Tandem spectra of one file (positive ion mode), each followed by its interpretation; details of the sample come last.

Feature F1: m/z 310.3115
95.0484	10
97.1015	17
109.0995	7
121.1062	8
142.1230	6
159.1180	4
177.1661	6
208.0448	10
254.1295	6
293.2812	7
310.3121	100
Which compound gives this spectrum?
Unassigned. RT = 11.2 min

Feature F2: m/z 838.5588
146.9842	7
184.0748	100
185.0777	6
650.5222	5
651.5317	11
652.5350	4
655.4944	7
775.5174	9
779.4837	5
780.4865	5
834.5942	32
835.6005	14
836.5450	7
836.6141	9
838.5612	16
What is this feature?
Likely formula C46H80NO10P ([M+H]+, ion C46H81NO10P+). Class: Glycerophospholipids. RT = 11.2 min.
Peak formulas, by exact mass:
  146.9842: C4H4O4P+
  184.0748: C12H10NO+
  779.4837: C43H72O10P+
  838.5612: precursor

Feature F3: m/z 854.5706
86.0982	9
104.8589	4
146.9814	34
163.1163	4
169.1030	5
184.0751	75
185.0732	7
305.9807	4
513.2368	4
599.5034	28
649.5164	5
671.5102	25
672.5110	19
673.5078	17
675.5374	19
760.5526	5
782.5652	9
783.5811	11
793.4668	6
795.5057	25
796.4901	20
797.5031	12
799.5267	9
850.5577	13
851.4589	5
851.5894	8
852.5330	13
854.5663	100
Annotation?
Probably PC 42:9;O, C50H82NO9P, as [M+H-H2O]+. RT = 11.4 min.
Peak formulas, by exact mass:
  184.0751: C12H10NO+
  513.2368: C29H38O6P+
  599.5034: C39H67O4+
  796.4901: C46H71NO8P+
  797.5031: C47H74O8P+
  799.5267: C47H76O8P+
  854.5663: precursor

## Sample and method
Mass spectrometer: maXis
Run type: pooled QC
Study: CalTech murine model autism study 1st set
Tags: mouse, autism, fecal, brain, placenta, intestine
